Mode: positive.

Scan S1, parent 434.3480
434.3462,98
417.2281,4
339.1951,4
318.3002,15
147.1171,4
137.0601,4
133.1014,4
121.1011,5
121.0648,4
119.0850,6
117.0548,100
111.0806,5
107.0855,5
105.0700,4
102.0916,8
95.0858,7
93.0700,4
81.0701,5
Main product ions: 318.3002 C18H40NO3+, 117.0548 C5H9O3+, 95.0858 C7H11+. Ion formula probably C23H48NO6+. It comes off at 9.6 min.

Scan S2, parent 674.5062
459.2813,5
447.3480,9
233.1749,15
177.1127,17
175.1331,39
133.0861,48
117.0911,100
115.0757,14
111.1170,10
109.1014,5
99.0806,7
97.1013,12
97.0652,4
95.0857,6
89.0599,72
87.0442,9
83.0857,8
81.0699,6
[M+NH4]+ of C33H68O12; probably PPG (11), CC(O)COC(C)COC(C)COC(C)COC(C)COC(C)COC(C)COC(C)COC(C)COC(C)COC(C)CO or a near isomer. Class: Organooxygen compounds. It comes off at 9.6 min.
Ranked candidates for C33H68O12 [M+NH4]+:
  PPG (11), CC(O)COC(C)COC(C)COC(C)COC(C)COC(C)COC(C)COC(C)COC(C)COC(C)COC(C)CO, p=49%
  not listed, p=51%

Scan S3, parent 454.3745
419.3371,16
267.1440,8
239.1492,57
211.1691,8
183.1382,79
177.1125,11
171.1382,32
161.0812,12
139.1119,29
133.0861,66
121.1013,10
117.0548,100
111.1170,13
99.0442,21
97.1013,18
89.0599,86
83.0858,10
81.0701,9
Tentatively CCCCCCCCCCCOCCOCCOCCOCCOCCOCCO or a related isomer (C23H48O7, [M+NH4]+). It comes off at 9.6 min.

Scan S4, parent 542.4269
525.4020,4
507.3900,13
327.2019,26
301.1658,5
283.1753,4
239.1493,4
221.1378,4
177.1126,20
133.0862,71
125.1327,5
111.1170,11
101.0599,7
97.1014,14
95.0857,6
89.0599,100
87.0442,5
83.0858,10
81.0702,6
Ion C27H60NO9+, likely [M+NH4]+ of C27H56O9; structure open. It comes off at 9.6 min.
Ranked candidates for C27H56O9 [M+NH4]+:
  CCCCCCCCCCCOCCOCCOCCOCCOCCOCCOCCOCCO, p=13%
  not listed, p=87%

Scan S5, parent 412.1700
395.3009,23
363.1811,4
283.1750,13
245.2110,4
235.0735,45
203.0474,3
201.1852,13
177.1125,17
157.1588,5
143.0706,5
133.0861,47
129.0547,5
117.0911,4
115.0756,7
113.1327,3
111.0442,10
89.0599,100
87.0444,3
Low-mass fragments fit 133.0861 C6H13O3+, 129.0547 C6H9O3+, 115.0756 C6H11O2+, 111.0442 C6H7O2+, 89.0599 C4H9O2+. It comes off at 9.6 min.

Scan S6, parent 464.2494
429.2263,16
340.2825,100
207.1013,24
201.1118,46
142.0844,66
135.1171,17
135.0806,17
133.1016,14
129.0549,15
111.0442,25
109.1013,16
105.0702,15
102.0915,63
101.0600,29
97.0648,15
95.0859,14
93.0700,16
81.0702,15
Ion formula probably C21H38NO10+. Another ion of the same compound would help confirm this. It comes off at 9.7 min.

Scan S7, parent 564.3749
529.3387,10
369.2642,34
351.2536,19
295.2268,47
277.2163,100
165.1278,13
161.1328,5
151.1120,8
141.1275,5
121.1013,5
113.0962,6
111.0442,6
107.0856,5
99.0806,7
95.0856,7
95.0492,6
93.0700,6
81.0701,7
Assigned ions: 369.2642 C21H37O5+, 295.2268 C18H31O3+, 277.2163 C18H29O2+. Ion C28H54NO10+, likely [M+NH4]+ of C28H50O10; structure open. It comes off at 9.7 min.

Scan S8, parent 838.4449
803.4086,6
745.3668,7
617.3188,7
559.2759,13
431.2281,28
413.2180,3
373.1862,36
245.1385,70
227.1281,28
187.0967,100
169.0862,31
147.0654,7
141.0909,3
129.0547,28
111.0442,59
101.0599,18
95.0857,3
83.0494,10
Ion C39H68NO18+, likely [M+NH4]+ of C39H64O18; structure open. It comes off at 9.8 min.

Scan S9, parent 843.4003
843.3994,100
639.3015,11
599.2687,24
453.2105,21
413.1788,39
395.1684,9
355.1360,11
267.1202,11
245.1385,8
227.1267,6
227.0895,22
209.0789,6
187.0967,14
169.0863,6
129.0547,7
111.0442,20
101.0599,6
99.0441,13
Ion formula probably C39H64NaO18+. It comes off at 9.8 min.

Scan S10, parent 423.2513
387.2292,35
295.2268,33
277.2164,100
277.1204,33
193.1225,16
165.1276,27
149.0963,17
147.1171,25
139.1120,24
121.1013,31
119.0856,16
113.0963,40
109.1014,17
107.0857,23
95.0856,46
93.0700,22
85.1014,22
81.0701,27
Formula candidates: C20H40O7P+, score 0.50. Mass differences fit 2 H2O to 387.2292. Low-mass fragments fit 165.1276 C11H17O+, 121.1013 C9H13+, 113.0963 C7H13O+, 95.0856 C7H11+, 81.0701 C6H9+. It comes off at 9.8 min.

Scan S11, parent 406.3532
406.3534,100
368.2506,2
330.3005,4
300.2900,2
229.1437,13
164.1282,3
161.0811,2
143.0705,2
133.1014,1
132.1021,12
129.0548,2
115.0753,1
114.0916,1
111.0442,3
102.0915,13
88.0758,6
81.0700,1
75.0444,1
Fragment formulas: 132.1021 C6H14NO2+, 102.0915 C5H12NO+, 88.0758 C4H10NO+. Ion C22H48NO5+, likely [M]+ of C22H48NO5; structure open. It comes off at 9.8 min.

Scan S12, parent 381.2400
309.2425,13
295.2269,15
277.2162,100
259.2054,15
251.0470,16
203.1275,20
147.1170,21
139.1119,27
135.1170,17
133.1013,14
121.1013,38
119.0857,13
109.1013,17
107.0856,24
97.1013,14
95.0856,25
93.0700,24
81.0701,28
Formula candidates: C18H38O6P+, score 0.17; C20H33N2O5+, score 0.12. Low-mass fragments fit 139.1119 C9H15O+, 121.1013 C9H13+, 95.0856 C7H11+, 93.0700 C7H9+, 81.0701 C6H9+. It comes off at 9.8 min.

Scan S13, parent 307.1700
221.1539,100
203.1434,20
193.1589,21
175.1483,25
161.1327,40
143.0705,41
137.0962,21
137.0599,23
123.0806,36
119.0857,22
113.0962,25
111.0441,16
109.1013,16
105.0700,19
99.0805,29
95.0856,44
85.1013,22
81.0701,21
Low-mass fragments fit 161.1327 C12H17+, 143.0705 C7H11O3+, 123.0806 C8H11O+, 99.0805 C6H11O+, 95.0856 C7H11+. It comes off at 9.9 min.

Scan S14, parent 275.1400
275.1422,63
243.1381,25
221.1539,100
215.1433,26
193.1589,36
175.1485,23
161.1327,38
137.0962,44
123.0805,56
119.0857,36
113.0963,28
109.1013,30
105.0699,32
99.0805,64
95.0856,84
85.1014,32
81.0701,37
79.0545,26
Low-mass fragments fit 161.1327 C12H17+, 137.0962 C9H13O+, 123.0805 C8H11O+, 99.0805 C6H11O+, 95.0856 C7H11+. It comes off at 9.9 min.

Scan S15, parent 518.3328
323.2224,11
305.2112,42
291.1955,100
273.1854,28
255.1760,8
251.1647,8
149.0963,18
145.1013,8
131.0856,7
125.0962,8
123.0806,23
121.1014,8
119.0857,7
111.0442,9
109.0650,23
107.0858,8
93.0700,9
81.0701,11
Main product ions: 273.1854 C18H25O2+, 149.0963 C10H13O+, 123.0806 C8H11O+, 109.0650 C7H9O+. Ion C26H48NO9+, likely [M+NH4]+ of C26H44O9; structure open. Much of the strong signal is not assigned to this ion. It comes off at 9.9 min.

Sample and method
Source given for the study: environmental samples
Acquired on: Q Exactive
Run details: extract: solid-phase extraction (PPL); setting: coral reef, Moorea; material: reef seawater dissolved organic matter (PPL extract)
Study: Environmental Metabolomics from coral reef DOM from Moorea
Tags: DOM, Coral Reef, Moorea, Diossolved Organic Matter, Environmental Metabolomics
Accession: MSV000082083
